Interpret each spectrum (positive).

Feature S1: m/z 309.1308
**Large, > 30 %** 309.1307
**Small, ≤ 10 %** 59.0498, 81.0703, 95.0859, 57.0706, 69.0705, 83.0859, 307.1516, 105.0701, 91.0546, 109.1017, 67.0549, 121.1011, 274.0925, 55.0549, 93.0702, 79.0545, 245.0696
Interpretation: By mass alone: 121.1011 C9H13+, 109.1017 C8H13+, 105.0701 C8H9+, 95.0859 C7H11+, 93.0702 C7H9+, 91.0546 C7H7+, 83.0859 C6H11+, 81.0703 C6H9+, 79.0545 C6H7+, 69.0705 C5H9+, 67.0549 C5H7+, 59.0498 C3H7O+, 57.0706 C4H9+, 55.0549 C4H7+. Often a marker: 91.0546 (benzyl or tropylium); isomers are possible. It comes off at 2.4 min.

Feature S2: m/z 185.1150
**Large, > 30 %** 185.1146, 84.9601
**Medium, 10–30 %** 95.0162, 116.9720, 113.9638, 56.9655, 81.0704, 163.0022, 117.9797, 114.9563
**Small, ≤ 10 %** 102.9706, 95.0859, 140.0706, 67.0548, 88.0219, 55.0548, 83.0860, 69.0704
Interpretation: By mass alone: 140.0706 C7H10NO2+. It comes off at 2.4 min.

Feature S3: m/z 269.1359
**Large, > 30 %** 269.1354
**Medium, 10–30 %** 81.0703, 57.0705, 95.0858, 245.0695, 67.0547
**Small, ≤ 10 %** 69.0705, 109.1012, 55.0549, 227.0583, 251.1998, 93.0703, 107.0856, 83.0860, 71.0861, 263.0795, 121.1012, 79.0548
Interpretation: Ion formula probably C12H22NaO5+. This spectrum alone may not be enough to confirm it. Confidence 0.73. It comes off at 2.4 min.
Peak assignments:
  m/z 55.0549 C4H7+
  m/z 57.0705 C4H9+
  m/z 67.0547 C5H7+
  m/z 69.0705 C5H9+
  m/z 71.0861 C5H11+ loss of C7H11NaO5
  m/z 79.0548 C6H7+ loss of C6H15NaO5
  m/z 81.0703 C6H9+ loss of C6H13NaO5
  m/z 83.0860 C6H11+ loss of C6H11NaO5
  m/z 93.0703 C7H9+ loss of C5H13NaO5
  m/z 95.0858 C7H11+ loss of C5H11NaO5
  m/z 107.0856 C8H11+ loss of C4H11NaO5
  m/z 109.1012 C8H13+ loss of C4H9NaO5
  m/z 121.1012 C9H13+ loss of C3H9NaO5
  m/z 269.1354 C12H22NaO5+ precursor

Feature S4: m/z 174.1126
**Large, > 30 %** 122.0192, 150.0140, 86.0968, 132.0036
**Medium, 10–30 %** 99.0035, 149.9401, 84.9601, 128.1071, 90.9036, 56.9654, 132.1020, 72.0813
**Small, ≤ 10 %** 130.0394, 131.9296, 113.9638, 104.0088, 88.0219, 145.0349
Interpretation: Ion C8H16NO3+, likely [M+H]+ of C8H15NO3; structure open. Much of the strong signal is not assigned to this ion. It comes off at 2.5 min.

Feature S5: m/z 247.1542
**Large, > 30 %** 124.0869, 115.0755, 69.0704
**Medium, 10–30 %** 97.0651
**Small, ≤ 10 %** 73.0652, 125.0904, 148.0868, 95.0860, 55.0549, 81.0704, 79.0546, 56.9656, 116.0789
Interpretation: Ion formula probably C12H23O5+. This ion alone may not settle the call. Confidence 0.83. It comes off at 2.5 min.
Peak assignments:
  m/z 55.0549 C4H7+ loss of C8H16O5
  m/z 69.0704 C5H9+ loss of C7H14O5
  m/z 73.0652 C4H9O+ loss of C8H14O4
  m/z 79.0546 C6H7+ loss of C6H16O5
  m/z 81.0704 C6H9+ loss of C6H14O5
  m/z 95.0860 C7H11+ loss of C5H12O5
  m/z 97.0651 C6H9O+ loss of C6H14O4
  m/z 115.0755 C6H11O2+ loss of C6H12O3

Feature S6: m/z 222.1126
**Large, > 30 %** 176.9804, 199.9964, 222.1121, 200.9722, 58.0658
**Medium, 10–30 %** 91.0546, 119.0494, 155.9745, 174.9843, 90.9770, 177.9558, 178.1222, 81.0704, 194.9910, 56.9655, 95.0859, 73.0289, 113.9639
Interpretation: Ion formula probably C12H16NO3+. This ion alone may not settle the call. It comes off at 2.5 min.

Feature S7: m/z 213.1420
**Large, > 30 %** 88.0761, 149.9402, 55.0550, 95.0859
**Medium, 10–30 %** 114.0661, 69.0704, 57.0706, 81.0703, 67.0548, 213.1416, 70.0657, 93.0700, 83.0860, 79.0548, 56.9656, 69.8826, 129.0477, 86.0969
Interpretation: By mass alone: 95.0859 C7H11+, 93.0700 C7H9+, 86.0969 C5H12N+, 83.0860 C6H11+, 81.0703 C6H9+, 79.0548 C6H7+, 70.0657 C4H8N+, 69.0704 C5H9+, 67.0548 C5H7+, 57.0706 C4H9+, 55.0550 C4H7+. Often a marker: 86.0969 (leucine or isoleucine immonium), 70.0657 (proline immonium); isomers are possible. It comes off at 2.5 min.

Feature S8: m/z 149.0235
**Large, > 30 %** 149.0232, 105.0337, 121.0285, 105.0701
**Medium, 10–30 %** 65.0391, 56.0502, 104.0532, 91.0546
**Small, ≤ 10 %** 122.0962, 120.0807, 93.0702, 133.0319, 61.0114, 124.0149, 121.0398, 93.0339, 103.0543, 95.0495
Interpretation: Mass differences fit CO to 121.0285, CO2 to 105.0337. By mass alone: 93.0339 C6H5O+. It comes off at 2.5 min.

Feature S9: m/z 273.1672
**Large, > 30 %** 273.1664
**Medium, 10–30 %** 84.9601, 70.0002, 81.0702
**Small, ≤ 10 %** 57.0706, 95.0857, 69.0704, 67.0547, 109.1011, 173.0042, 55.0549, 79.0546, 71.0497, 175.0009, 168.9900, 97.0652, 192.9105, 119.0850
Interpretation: Ion formula probably C12H26NaO5+. This ion alone may not settle the call. Confidence 0.68. It comes off at 2.5 min.
Peak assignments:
  m/z 55.0549 C4H7+
  m/z 57.0706 C4H9+
  m/z 67.0547 C5H7+
  m/z 69.0704 C5H9+
  m/z 71.0497 C4H7O+
  m/z 79.0546 C6H7+ loss of C6H19NaO5
  m/z 81.0702 C6H9+ loss of C6H17NaO5
  m/z 95.0857 C7H11+ loss of C5H15NaO5
  m/z 97.0652 C6H9O+ loss of C6H17NaO4
  m/z 109.1011 C8H13+ loss of C4H13NaO5
  m/z 119.0850 C9H11+ loss of C3H15NaO5
  m/z 273.1664 C12H26NaO5+ precursor

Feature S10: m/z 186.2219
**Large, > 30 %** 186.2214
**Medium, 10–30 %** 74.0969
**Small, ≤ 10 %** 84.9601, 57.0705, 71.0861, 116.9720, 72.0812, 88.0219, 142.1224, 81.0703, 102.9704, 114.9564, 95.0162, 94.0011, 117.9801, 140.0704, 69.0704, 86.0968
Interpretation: Ion formula probably C12H28N+. Confidence 0.58. It comes off at 2.5 min.
Peak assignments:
  m/z 57.0705 C4H9+ loss of C8H19N
  m/z 69.0704 C5H9+ loss of C7H19N
  m/z 71.0861 C5H11+ loss of C7H17N
  m/z 72.0812 C4H10N+ loss of C8H18
  m/z 74.0969 C4H12N+ loss of C8H16
  m/z 86.0968 C5H12N+ loss of C7H16
  m/z 186.2214 C12H28N+ precursor

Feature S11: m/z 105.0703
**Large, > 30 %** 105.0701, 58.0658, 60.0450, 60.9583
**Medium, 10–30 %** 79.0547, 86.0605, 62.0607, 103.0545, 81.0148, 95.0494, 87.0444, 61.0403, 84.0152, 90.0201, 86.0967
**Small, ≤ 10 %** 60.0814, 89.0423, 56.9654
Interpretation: By mass alone: 103.0545 C8H7+, 79.0547 C6H7+. It comes off at 2.5 min.

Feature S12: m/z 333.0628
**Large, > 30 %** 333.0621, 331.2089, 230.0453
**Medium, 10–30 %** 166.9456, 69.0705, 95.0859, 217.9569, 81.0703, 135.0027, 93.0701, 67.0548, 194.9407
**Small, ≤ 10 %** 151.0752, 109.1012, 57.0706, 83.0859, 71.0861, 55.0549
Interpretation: By mass alone: 109.1012 C8H13+, 95.0859 C7H11+, 93.0701 C7H9+, 83.0859 C6H11+, 81.0703 C6H9+, 71.0861 C5H11+, 69.0705 C5H9+, 67.0548 C5H7+, 57.0706 C4H9+, 55.0549 C4H7+. It comes off at 2.5 min.

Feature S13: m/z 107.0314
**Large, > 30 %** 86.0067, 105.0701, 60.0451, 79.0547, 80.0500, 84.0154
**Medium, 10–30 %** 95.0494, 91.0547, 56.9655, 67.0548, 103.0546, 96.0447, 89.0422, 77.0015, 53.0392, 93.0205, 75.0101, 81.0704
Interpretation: Unknown. It comes off at 2.6 min.

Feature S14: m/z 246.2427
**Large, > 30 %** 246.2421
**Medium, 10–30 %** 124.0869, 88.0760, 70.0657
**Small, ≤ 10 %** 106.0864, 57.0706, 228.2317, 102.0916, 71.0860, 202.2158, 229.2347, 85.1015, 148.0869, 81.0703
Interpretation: Composition C14H32NO2+; not identified further. Class: Fatty Acyls. Confidence 1.00. It comes off at 2.6 min.
Peak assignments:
  m/z 57.0706 C4H9+ loss of C10H23NO2
  m/z 71.0860 C5H11+ loss of C9H21NO2
  m/z 81.0703 C6H9+ loss of C8H23NO2
  m/z 85.1015 C6H13+ loss of C8H19NO2
  m/z 202.2158 C12H28NO+ loss of C2H4O
  m/z 228.2317 C14H30NO+ loss of H2O
  m/z 246.2421 C14H32NO2+ precursor

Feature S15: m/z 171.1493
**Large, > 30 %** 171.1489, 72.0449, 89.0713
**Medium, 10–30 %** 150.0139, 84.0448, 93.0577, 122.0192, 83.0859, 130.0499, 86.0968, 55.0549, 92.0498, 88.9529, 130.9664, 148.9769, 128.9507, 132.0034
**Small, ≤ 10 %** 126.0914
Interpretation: [M+H]+ of C9H18N2O; best candidate, uncertain: 3-Cyclohexyl-1,1-dimethylurea, CN(C)C(=O)NC1CCCCC1. Confidence 0.59. It comes off at 2.6 min.
Peak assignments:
  m/z 55.0549 C4H7+ loss of C5H12N2O
  m/z 72.0449 C3H6NO+ loss of C6H13N
  m/z 83.0859 C6H11+ loss of C3H8N2O
  m/z 84.0448 C4H6NO+ loss of C5H13N
  m/z 86.0968 C5H12N+ loss of C4H7NO
  m/z 89.0713 C3H9N2O+ loss of C6H10
  m/z 92.0498 C6H6N+ loss of C3H13NO
  m/z 93.0577 C6H7N+•
  m/z 126.0914 C7H12NO+ loss of C2H7N
  m/z 171.1489 C9H19N2O+ precursor
Ranked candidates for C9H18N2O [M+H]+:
  3-Cyclohexyl-1,1-dimethylurea, CN(C)C(=O)NC1CCCCC1 (0.59)
  not listed (0.41)

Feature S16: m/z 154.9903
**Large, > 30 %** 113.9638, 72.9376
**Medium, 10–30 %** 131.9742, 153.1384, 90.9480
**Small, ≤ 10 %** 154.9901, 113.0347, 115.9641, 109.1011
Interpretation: Likely iron adduct ion: FeC4H7N2O+. Confidence 0.94. It comes off at 2.6 min.

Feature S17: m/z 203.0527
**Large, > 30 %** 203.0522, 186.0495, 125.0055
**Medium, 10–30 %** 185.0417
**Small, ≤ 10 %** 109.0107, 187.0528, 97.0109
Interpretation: [M+H]+ of C12H10OS; best candidate, uncertain: Diphenylsulfoxide, [O-][S+](c1ccccc1)c1ccccc1. Class: Benzene and substituted derivatives. Confidence 0.64. It comes off at 2.6 min.
Peak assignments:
  m/z 97.0109 C5H5S+ loss of C7H6O
  m/z 109.0107 C6H5S+ loss of C6H6O
  m/z 125.0055 C6H5OS+ loss of C6H6
  m/z 185.0417 C12H9S+ loss of H2O
  m/z 186.0495 C12H10S+•
  m/z 203.0522 C12H11OS+ precursor
Ranked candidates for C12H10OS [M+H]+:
  Diphenylsulfoxide, [O-][S+](c1ccccc1)c1ccccc1 (0.64)
  not listed (0.36)

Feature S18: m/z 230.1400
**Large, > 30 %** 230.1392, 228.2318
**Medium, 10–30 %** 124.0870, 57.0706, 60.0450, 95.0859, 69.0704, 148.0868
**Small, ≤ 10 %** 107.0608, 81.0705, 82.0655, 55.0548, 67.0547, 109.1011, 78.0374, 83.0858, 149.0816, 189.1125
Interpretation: Ion C12H16N5+, likely [M+H]+ of C12H15N5; structure open. Class: Diazines. Confidence 0.80. It comes off at 2.6 min.
Peak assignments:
  m/z 55.0548 C4H7+ loss of C8H9N5
  m/z 57.0706 C4H9+ loss of C8H7N5
  m/z 67.0547 C5H7+ loss of C7H9N5
  m/z 69.0704 C5H9+ loss of C7H7N5
  m/z 81.0705 C6H9+ loss of C6H7N5
  m/z 82.0655 C5H8N+ loss of C7H8N4
  m/z 83.0858 C6H11+ loss of C6H5N5
  m/z 95.0859 C7H11+ loss of C5H5N5
  m/z 107.0608 C6H7N2+ loss of C6H9N3
  m/z 109.1011 C8H13+ loss of C4H3N5
  m/z 124.0870 C6H10N3+ loss of C6H6N2
  m/z 148.0868 C8H10N3+ loss of C4H6N2
  m/z 149.0816 C7H9N4+ loss of C5H7N
  m/z 230.1392 C12H16N5+ precursor
Ranked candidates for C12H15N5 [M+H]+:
  Cc1cc(Nc2cc(C)nc(C)n2)nc(C)n1 (0.28)
  Cc1cc(C)nc(Nc2nc(C)cc(C)n2)n1 (0.09)
  not listed (0.63)

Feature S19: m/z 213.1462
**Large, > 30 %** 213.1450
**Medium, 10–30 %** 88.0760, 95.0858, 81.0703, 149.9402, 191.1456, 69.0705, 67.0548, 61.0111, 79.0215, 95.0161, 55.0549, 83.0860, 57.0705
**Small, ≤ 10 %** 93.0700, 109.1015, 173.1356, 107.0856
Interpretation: By mass alone: 57.0705 C4H9+. It comes off at 2.7 min.

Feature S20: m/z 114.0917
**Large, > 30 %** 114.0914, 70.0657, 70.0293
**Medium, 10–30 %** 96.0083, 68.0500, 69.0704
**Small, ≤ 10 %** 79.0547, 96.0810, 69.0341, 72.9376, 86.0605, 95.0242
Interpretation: Ion C6H12NO+, likely [M+H]+ of C6H11NO; structure open. Confidence 0.79. It comes off at 2.7 min.
Peak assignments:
  m/z 68.0500 C4H6N+ loss of C2H6O
  m/z 69.0341 C4H5O+ loss of C2H7N
  m/z 69.0704 C5H9+ loss of CH3NO
  m/z 70.0293 C3H4NO+ loss of C3H8
  m/z 70.0657 C4H8N+ loss of C2H4O
  m/z 79.0547 C6H7+ loss of H2O + NH3
  m/z 86.0605 C4H8NO+ loss of C2H4
  m/z 96.0810 C6H10N+ loss of H2O
  m/z 114.0914 C6H12NO+ precursor

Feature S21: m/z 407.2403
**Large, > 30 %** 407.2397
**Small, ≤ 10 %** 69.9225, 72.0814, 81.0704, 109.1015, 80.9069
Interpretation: Ion formula probably C21H36NaO6+. A better scan would help confirm this. It comes off at 2.7 min.

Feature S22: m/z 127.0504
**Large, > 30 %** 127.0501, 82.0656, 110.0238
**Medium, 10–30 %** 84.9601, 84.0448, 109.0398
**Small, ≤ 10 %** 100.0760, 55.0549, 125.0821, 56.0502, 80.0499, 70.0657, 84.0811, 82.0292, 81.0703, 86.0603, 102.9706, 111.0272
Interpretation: Ion C5H7N2O2+, likely [M+H]+ of C5H6N2O2; structure open. It comes off at 2.7 min.

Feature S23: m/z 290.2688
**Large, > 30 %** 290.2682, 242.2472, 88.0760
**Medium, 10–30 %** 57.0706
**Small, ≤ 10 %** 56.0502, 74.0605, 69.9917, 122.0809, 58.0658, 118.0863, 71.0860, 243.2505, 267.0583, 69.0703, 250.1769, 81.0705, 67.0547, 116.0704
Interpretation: Ion C16H36NO3+, likely [M+H]+ of C16H35NO3; structure open. Class: Organonitrogen compounds. Confidence 0.86. It comes off at 2.7 min.
Peak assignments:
  m/z 56.0502 C3H6N+
  m/z 57.0706 C4H9+
  m/z 58.0658 C3H8N+
  m/z 67.0547 C5H7+
  m/z 69.0703 C5H9+
  m/z 71.0860 C5H11+
  m/z 74.0605 C3H8NO+
  m/z 81.0705 C6H9+
  m/z 88.0760 C4H10NO+
  m/z 116.0704 C5H10NO2+ loss of C11H26O
  m/z 118.0863 C5H12NO2+ loss of C11H24O
  m/z 122.0809 C4H12NO3+ loss of C12H24
  m/z 242.2472 C15H32NO+ loss of CH4O2
  m/z 290.2682 C16H36NO3+ precursor
Ranked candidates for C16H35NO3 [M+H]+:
  N,N-bis(2-hydroxyethyl)dodecan-1-amine oxide, CCCCCCCCCCCC[N+]([O-])(CCO)CCO (0.49)
  not listed (0.51)

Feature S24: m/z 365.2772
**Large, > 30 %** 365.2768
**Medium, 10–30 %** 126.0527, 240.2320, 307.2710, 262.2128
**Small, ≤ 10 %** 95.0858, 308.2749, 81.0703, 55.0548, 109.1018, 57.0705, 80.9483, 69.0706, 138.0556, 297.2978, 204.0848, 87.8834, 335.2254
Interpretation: [M+Na]+ of C19H38N2O3; probably Lauramidopropyl betaine, CCCCCCCCCCCC(=O)NCCC[N+](C)(C)CC(=O)[O-] or a near isomer. Class: Carboxylic acids and derivatives. Confidence 0.90. It comes off at 2.7 min.
Peak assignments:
  m/z 55.0548 C4H7+
  m/z 57.0705 C4H9+
  m/z 69.0706 C5H9+
  m/z 81.0703 C6H9+
  m/z 95.0858 C7H11+
  m/z 109.1018 C8H13+
  m/z 126.0527 C4H9NNaO2+
  m/z 138.0556 C7H8NO2+
  m/z 240.2320 C15H30NO+ loss of C4H8NNaO2
  m/z 307.2710 C17H36N2NaO+ loss of C2H2O2
  m/z 365.2768 C19H38N2NaO3+ precursor
Ranked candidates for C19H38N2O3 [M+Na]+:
  Lauramidopropyl betaine, CCCCCCCCCCCC(=O)NCCC[N+](C)(C)CC(=O)[O-] (0.90)
  not listed (0.10)

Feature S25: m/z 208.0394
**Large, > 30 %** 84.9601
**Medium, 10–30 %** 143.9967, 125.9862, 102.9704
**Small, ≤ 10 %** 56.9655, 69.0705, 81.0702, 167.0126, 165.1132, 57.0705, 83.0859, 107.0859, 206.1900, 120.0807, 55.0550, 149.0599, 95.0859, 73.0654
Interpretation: Likely inorganic or metal-containing ion. A better scan would help confirm this. Confidence 0.78. It comes off at 2.7 min.

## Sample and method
MS platform: Q Exactive Plus
This injection: method: C8 column, positive mode, Q Exactive Plus; run type: pooled QC
Title: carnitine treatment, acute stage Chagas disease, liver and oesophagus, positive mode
